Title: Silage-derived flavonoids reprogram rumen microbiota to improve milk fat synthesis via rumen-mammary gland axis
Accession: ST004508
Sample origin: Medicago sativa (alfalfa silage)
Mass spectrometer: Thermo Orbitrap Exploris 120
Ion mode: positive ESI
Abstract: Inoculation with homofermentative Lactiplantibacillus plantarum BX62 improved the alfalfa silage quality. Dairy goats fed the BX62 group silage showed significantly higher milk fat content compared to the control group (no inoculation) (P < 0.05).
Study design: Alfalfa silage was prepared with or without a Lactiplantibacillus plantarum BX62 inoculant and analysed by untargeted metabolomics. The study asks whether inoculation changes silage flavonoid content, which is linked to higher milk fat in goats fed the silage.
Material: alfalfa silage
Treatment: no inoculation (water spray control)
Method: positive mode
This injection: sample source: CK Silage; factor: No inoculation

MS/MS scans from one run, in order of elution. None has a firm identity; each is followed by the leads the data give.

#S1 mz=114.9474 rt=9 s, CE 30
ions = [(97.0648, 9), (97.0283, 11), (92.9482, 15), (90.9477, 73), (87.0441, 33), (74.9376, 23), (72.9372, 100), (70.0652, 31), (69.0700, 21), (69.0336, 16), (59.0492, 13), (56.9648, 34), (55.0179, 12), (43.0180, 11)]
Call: Losses from the precursor: C2H2O to 72.9372.

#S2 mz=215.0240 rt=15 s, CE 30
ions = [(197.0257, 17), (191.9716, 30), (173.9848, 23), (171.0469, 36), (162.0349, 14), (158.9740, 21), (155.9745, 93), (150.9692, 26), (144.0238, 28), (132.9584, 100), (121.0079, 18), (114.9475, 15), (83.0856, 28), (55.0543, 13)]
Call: Likely inorganic or metal-containing ion. Estimated probability 0.80. The spectrum may be mixed.

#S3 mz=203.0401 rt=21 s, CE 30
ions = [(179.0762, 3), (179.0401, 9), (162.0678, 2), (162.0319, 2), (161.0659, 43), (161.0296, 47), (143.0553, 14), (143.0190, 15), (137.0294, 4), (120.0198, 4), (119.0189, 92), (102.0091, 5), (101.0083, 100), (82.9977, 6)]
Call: Losses from the precursor: C2H2O to 161.0296. The spectrum may be mixed.

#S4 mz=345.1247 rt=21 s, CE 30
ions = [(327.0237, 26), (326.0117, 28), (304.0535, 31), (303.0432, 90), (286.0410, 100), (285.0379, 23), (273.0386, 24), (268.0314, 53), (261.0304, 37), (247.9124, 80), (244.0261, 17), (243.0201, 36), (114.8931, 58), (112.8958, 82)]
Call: Not annotated.

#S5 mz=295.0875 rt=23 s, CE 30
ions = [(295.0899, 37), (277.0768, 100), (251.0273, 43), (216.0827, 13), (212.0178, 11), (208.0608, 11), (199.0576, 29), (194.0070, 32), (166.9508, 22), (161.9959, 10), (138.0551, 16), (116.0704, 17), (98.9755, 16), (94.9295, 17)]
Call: Best ion formula, uncertain: C17H12FN2O2+.

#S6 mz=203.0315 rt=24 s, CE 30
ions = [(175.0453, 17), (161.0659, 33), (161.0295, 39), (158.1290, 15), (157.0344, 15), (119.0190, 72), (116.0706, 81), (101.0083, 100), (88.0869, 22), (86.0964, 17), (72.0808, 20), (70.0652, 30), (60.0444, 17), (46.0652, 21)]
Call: Fragments with one fitting formula: 70.0652 C4H8N+, 60.0444 C2H6NO+, 46.0652 C2H8N+. Often a marker: 70.0652 (proline immonium); isomers are possible. The spectrum may be mixed.

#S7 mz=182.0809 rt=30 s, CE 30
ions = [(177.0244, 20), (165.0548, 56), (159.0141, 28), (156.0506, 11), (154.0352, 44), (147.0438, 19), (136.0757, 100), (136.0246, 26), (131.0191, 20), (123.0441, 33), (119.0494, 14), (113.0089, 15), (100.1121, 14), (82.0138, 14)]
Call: Likely Tyrosine, NC(Cc1ccc(O)cc1)C(=O)O (C9H11NO3, [M+H]+). Estimated probability 0.79. The spectrum may be mixed.
Peaks:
165.0548: C9H9O3+ (loss of NH3)
147.0438: C9H7O2+ (loss of H2O + NH3)
136.0757: C8H10NO+ tyrosine immonium
123.0441: C7H7O2+ (loss of C2H5NO)
119.0494: C8H7O+ (loss of CH5NO2)
Structure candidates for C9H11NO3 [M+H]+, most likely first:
Tyrosine, NC(Cc1ccc(O)cc1)C(=O)O: 0.79
not listed: 0.21

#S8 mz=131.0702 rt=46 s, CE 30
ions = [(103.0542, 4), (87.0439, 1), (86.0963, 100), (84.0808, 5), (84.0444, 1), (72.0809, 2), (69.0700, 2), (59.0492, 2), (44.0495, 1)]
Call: Not annotated. The spectrum may be mixed.
